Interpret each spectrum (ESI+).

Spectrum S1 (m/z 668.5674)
89.060	100
133.086	63
85.102	35	C6H13+
177.112	21
668.567	20	C36H78NO9+ precursor
371.234	14
117.092	8
87.045	7
141.165	6	C10H21+
What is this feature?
Ion C36H78NO9+, likely [M+NH4]+ of C36H74O9; structure open. Class: Organooxygen compounds. Retention 386 s.
Possible structures for C36H74O9 [M+NH4]+ (probability): 0.26 CCCCCCCCCCOCCOCCOCCOCCOCCOCCOCCOCCOCCCCCCCCCC; 0.07 CCCCCCCCCCCCCCCCCCCCOCCOCCOCCOCCOCCOCCOCCOCCO (in silico); 0.67 not listed

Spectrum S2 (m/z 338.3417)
338.341	100	C22H44NO+ precursor
83.086	49	C6H11+
97.102	42	C7H13+
321.315	30
95.086	29	C7H11+
81.070	28	C6H9+
303.304	25
135.117	24	C10H15+
111.117	22	C8H15+
109.102	21	C8H13+
121.101	19	C9H13+
114.092	16	C6H12NO+
149.133	15	C11H17+
100.076	15	C5H10NO+
85.102	13	C6H13+
107.086	11	C8H11+
163.148	11	C12H19+
128.107	10	C7H14NO+
123.117	10	C9H15+
93.070	10	C7H9+
111.081	9	C7H11O+
97.065	9	C6H9O+
304.308	9
322.318	9
125.096	8	C8H13O+
284.295	8	C18H38NO+ loss of C4H6
125.133	7	C9H17+
139.112	7	C9H15O+
86.060	7	C4H8NO+
142.123	7	C8H16NO+
177.164	6	C13H21+
137.133	6	C10H17+
191.182	5
205.198	5
167.145	5
156.140	4
Annotation?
Ion C22H44NO+, likely [M+H]+ of C22H43NO; structure open. Retention 374 s.

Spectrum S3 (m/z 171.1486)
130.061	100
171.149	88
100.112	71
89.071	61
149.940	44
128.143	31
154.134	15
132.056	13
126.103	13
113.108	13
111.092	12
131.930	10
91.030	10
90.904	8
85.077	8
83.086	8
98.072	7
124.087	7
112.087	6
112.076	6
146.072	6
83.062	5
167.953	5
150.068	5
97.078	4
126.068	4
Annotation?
Tentative composition C9H19N2O+. Retention 370 s.

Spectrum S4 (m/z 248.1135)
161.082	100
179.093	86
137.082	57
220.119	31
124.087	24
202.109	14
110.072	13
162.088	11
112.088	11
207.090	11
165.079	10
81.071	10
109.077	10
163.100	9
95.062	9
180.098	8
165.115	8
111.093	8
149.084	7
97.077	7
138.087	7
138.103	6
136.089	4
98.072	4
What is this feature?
Precursor loses CO to 220.119, CH2O2 to 202.109. By mass alone: 124.087 C6H10N3+, 110.072 C5H8N3+. No formula scored well. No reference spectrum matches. Retention 385 s.

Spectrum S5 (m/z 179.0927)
137.082	100	C6H9N4+ loss of C2H2O
116.972	31
111.969	26
179.093	22	C8H11N4O+ precursor
95.061	20	C5H7N2+ loss of C3H4N2O
138.102	15
139.988	15
136.087	15	C7H10N3+ loss of HNCO
110.072	14	C5H8N3+ loss of C3H3NO
129.979	13
139.061	11	C5H7N4O+ loss of C3H4
97.076	10	C5H9N2+ loss of C3H2N2O
113.964	10
112.087	10	C5H10N3+ loss of C3HNO
139.098	9
157.974	9
122.072	8	C6H8N3+ loss of C2H3NO
138.086	8
96.056	7	C4H6N3+ loss of C4H5NO
120.056	7	C6H6N3+ loss of C2H5NO
111.092	6	C6H11N2+ loss of C2N2O
131.974	6
138.067	5	C6H8N3O+ loss of C2H3N
139.964	5
162.102	5
137.107	4
163.097	4
161.082	4	C8H9N4+ loss of H2O
What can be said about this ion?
Ion C8H11N4O+, likely [M+H]+ of C8H10N4O; structure open. Retention 370 s.

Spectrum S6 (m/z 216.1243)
175.098	100	C9H11N4+ loss of C2H3N
216.124	74	C11H14N5+ precursor
134.071	63	C7H8N3+ loss of C4H6N2
176.095	60
176.107	34	C9H12N4+•
110.072	31	C5H8N3+
174.091	30	C9H10N4+•
149.082	29	C7H9N4+ loss of C4H5N
135.068	29
177.101	28
122.072	28	C6H8N3+ loss of C5H6N2
148.088	25
173.082	21	C9H9N4+ loss of C2H5N
136.088	18	C7H10N3+ loss of C4H4N2
107.061	17	C6H7N2+
189.113	16	C10H13N4+ loss of HCN
190.111	15
135.080	15	C7H9N3+•
200.095	15
109.077	14
95.062	14	C5H7N2+
111.080	14
108.057	13	C5H6N3+
163.099	13
124.088	13	C6H10N3+ loss of C5H4N2
81.046	13
136.076	12
120.057	11	C6H6N3+ loss of C5H8N2
97.077	10
158.073	10
93.046	9	C5H5N2+
83.061	9	C4H7N2+
137.084	9
161.084	9
150.104	8
177.114	8
Which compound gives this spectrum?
Tentative composition C11H14N5+. This spectrum alone may not be enough to confirm it. Retention 381 s.

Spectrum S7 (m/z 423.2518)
355.192	100	C22H27O4+ loss of C5H8
337.182	95	C22H25O3+ loss of C5H10O
359.210	39
189.006	34
335.172	24
356.201	22
377.225	22
338.191	20
174.992	20
173.012	11
177.008	10
89.061	10
358.215	9
257.086	9
341.204	9
157.017	8
377.271	7
112.088	7
395.236	7
116.973	7
191.023	7
378.224	7
175.006	6
85.077	6
203.023	6
419.815	6
379.221	6
176.985	6
353.181	6
191.003	6
342.207	5
211.169	5	C13H23O2+
213.074	5
403.059	5
247.877	5
97.077	5
What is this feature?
Tentative composition C27H35O4+. Possibly formed in the source. Retention 377 s.

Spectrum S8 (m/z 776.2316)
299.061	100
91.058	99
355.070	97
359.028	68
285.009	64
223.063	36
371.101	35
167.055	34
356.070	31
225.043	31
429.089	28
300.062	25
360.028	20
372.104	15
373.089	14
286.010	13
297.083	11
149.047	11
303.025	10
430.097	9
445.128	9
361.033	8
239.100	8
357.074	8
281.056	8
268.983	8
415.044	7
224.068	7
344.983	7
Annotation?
Likely siloxane background ion. Retention 386 s.

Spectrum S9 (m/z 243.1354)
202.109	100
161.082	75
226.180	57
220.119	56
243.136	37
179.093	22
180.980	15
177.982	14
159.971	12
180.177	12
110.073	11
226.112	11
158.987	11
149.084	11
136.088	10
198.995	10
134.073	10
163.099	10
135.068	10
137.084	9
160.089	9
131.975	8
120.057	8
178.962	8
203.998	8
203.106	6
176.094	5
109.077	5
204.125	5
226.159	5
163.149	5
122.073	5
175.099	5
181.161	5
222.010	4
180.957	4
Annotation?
Ion formula C12H15N6+; adduct and structure open. Another ion of the same compound would help confirm this. Retention 371 s.

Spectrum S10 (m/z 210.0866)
168.077	100	C7H10N3O2+ loss of C2H2O
150.066	23	C7H8N3O+ loss of C2H4O2
124.087	11	C6H10N3+ loss of C3H2O3
110.071	10	C5H8N3+
169.081	8
165.113	8
97.076	5	C5H9N2+
122.071	5	C6H8N3+ loss of C3H4O3
98.072	5	C4H8N3+
112.087	5	C5H10N3+ loss of C4H2O3
111.092	5	C6H11N2+ loss of C3HNO3
86.061	4	C4H8NO+
83.061	4	C4H7N2+
193.145	4
163.100	4
150.104	4
Annotation?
Tentative composition C9H12N3O3+. Retention 383 s.

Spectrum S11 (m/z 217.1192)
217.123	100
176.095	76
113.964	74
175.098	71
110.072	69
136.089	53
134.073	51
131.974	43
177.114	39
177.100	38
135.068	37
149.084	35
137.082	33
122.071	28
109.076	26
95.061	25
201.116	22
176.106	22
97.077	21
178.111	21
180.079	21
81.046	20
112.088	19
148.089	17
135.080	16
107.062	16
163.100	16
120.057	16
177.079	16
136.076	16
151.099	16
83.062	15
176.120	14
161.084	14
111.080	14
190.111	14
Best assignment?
By mass alone: 137.082 C6H9N4+, 122.071 C6H8N3+, 110.072 C5H8N3+, 109.076 C6H9N2+, 95.061 C5H7N2+. No formula scored well. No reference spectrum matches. Retention 371 s.

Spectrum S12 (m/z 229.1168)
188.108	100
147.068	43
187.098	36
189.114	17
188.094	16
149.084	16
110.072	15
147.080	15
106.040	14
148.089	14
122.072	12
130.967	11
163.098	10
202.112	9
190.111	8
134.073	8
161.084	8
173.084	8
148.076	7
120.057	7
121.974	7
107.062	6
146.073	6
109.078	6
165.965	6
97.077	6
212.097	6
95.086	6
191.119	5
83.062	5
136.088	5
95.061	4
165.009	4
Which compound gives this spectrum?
By mass alone: 122.072 C6H8N3+, 110.072 C5H8N3+, 106.040 C5H4N3+. No formula scored well. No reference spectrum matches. Retention 383 s.

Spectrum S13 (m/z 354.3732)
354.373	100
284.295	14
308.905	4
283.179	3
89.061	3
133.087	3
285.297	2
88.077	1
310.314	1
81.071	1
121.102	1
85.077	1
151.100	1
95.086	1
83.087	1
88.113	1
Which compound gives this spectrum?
Ion formula C23H48NO+; adduct and structure open. Retention 382 s.

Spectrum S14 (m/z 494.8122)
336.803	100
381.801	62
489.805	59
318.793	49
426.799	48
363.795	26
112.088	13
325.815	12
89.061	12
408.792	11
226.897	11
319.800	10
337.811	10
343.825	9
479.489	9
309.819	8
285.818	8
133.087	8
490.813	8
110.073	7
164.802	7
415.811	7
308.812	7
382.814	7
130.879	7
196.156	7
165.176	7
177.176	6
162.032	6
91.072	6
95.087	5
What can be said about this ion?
Likely inorganic or metal-containing ion. Retention 377 s.

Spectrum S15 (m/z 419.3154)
149.023	100	C8H5O3+
357.208	49
85.102	40	C6H13+
375.226	27
355.200	12
150.028	10
339.202	10
337.188	9
335.173	9
353.183	5
Which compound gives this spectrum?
Tentatively Diisononyl phthalate, CC(C)CCCCCCOC(=O)c1ccccc1C(=O)OCCCCCCC(C)C or a related isomer (C26H42O4, [M+H]+). Retention 376 s.
Possible structures for C26H42O4 [M+H]+ (probability): 0.56 Diisononyl phthalate, CC(C)CCCCCCOC(=O)c1ccccc1C(=O)OCCCCCCC(C)C; 0.04 Dinonyl phthalate, CCCCCCCCCOC(=O)c1ccccc1C(=O)OCCCCCCCCC; 0.40 not listed

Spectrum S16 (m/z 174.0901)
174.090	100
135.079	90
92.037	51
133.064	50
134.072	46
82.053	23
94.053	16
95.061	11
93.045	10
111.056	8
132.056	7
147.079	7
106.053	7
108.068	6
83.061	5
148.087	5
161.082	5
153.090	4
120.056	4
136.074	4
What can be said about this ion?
By mass alone: 134.072 C7H8N3+, 132.056 C7H6N3+. No formula scored well. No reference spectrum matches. Retention 381 s.

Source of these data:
MS platform: Q Exactive
Run type: blank
Project: MS Human Habitat Group 4
Keywords: Room, floor, furniture, environment
MassIVE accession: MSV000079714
